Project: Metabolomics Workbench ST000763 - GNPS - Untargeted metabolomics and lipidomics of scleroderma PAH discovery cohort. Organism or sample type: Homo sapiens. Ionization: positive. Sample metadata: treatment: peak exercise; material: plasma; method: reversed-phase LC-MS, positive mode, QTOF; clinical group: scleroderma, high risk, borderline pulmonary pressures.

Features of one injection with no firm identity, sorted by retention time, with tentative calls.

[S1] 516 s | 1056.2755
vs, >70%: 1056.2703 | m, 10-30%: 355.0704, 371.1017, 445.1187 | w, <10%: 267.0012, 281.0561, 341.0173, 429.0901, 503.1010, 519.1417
Reads as siloxane background ion.

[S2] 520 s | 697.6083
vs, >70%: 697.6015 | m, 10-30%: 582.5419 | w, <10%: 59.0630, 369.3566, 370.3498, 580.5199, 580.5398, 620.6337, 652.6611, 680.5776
Reads as inorganic or metal-containing ion.

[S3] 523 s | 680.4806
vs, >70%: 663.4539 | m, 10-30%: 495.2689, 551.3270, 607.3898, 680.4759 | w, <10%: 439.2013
Mass differences fit NH3 to 663.4539. [M+NH4]+ of C42H63O4P, probably Tris(2,4-di-tert-butylphenyl)phosphate, CC(C)(C)c1ccc(OP(=O)(Oc2ccc(C(C)(C)C)cc2C(C)(C)C)Oc2ccc(C(C)(C)C)cc2C(C)(C)C)c(C(C)(C)C)c1.
Ranked candidates for C42H63O4P [M+NH4]+: Tris(2,4-di-tert-butylphenyl)phosphate, CC(C)(C)c1ccc(OP(=O)(Oc2ccc(C(C)(C)C)cc2C(C)(C)C)Oc2ccc(C(C)(C)C)cc2C(C)(C)C)c(C(C)(C)C)c1, p=0.73; tris(3,5-ditert-butylphenyl) phosphate, CC(C)(C)c1cc(OP(=O)(Oc2cc(C(C)(C)C)cc(C(C)(C)C)c2)Oc2cc(C(C)(C)C)cc(C(C)(C)C)c2)cc(C(C)(C)C)c1, p=0.04; not listed, p=0.23

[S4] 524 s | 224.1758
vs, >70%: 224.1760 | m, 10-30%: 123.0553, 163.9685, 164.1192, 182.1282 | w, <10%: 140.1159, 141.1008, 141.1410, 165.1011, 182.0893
Formula: undetermined. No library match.

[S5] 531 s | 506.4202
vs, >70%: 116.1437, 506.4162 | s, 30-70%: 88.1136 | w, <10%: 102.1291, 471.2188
By mass alone: 116.1437 C7H18N+, 102.1291 C6H16N+. Formula: undetermined. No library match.

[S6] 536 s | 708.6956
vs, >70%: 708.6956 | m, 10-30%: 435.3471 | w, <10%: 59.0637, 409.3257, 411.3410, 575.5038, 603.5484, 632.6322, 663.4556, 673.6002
Formula: undetermined. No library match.

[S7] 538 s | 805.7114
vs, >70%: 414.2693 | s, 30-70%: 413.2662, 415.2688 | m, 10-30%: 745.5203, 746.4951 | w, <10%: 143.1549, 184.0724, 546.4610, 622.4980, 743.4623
Composition C50H94NO6+; not identified further. What was isolated is the M+1 isotope of that ion.

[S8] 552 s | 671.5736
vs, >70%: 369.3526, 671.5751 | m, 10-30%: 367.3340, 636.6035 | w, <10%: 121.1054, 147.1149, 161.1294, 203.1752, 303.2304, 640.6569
Likely the lipid CE 20:5 (C47H74O2, [M+H]+).

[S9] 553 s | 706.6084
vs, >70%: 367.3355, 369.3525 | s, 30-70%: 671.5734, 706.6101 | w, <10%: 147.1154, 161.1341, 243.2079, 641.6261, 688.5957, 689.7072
Mass differences fit H2O + NH3 to 671.5734. Likely the lipid CE 20:4;O (C47H76O3, [M+NH4]+). A better scan would help confirm this.

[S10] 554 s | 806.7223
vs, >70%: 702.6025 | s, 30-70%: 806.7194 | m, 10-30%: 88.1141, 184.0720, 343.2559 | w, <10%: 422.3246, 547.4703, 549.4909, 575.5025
Composition C50H96NO6+; not identified further. A better scan would help confirm this.

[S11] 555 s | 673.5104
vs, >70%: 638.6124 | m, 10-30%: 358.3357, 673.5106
Reads as inorganic or metal-containing ion.

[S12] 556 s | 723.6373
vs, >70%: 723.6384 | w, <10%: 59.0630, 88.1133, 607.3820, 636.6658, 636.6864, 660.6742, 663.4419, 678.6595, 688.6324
Tentative composition C47H83N2O3+. Another ion of the same compound would help confirm this.

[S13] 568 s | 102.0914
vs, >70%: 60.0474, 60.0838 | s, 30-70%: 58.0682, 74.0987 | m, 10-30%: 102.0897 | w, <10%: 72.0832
Tentative composition C5H12NO+.

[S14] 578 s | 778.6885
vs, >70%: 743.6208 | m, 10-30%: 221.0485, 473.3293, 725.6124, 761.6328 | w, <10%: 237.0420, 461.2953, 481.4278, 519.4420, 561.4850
Tentative composition C48H92NO6+. A better scan would help confirm this.

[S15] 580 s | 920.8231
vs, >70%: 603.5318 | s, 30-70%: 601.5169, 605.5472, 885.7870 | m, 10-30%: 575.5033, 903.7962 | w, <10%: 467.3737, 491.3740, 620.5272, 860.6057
Mass differences fit NH3 to 903.7962, H2O + NH3 to 885.7870. Tentative composition C57H110NO7+.

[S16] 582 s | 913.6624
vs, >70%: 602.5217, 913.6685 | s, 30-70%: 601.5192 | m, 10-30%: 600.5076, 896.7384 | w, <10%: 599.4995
Tentative composition C57H94KO6+.

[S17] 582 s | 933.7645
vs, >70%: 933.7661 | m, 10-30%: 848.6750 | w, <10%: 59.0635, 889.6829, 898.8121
Tentative composition C59H101N2O6+. Another ion of the same compound would help confirm this.

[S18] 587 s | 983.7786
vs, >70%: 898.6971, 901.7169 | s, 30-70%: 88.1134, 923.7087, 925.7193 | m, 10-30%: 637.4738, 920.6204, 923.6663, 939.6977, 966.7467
Tentative composition C63H103N2O6+. Another ion of the same compound would help confirm this.

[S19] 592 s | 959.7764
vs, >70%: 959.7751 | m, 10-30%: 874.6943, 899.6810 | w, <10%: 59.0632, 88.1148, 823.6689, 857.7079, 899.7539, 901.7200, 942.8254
Tentative composition C61H103N2O6+. Another ion of the same compound would help confirm this.

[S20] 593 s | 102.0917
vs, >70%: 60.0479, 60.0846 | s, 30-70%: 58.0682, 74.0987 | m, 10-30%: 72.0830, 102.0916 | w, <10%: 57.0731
Tentative composition C5H12NO+.

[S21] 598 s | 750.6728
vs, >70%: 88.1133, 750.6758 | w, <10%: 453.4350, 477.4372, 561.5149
By mass alone: 88.1133 C5H14N+. Candidate ion formulas, none certain: C50H88NO3+, score 0.34. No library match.

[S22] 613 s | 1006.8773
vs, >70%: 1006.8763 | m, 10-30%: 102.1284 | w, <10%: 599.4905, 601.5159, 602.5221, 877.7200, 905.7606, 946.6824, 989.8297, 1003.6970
Tentative composition C65H116NO6+. A better scan would help confirm this.

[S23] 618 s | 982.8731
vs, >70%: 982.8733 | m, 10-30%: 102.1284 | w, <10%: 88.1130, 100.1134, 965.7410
Tentative composition C63H116NO6+. A better scan would help confirm this.

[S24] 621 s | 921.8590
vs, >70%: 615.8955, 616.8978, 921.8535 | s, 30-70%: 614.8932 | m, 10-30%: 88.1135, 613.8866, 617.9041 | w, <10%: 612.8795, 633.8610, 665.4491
Tentative composition C57H113N2O6+. Another ion of the same compound would help confirm this.

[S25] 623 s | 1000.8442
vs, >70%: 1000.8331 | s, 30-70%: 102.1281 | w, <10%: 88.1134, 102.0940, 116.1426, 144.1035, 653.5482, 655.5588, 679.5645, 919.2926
Tentative composition C60H115NNaO8+. Another ion of the same compound would help confirm this.

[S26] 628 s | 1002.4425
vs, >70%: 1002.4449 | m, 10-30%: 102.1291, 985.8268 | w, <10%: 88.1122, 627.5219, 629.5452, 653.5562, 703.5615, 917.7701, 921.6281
By mass alone: 102.1291 C6H16N+, 88.1122 C5H14N+. Formula: undetermined. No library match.

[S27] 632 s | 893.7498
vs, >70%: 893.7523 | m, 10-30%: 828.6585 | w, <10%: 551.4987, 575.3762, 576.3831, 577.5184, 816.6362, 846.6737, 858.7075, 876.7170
Composition C56H102NaO6+; not identified further. Another ion of the same compound would help confirm this.

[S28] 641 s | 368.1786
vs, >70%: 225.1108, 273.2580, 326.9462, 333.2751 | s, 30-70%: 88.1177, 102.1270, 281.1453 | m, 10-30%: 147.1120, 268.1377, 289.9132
By mass alone: 147.1120 C6H15N2O2+, 102.1270 C6H16N+. Formula: undetermined. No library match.

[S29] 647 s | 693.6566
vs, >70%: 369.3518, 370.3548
Tentative composition C48H85O2+.

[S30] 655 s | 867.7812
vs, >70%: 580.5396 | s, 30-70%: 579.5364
Tentative composition C55H104NaO5+.
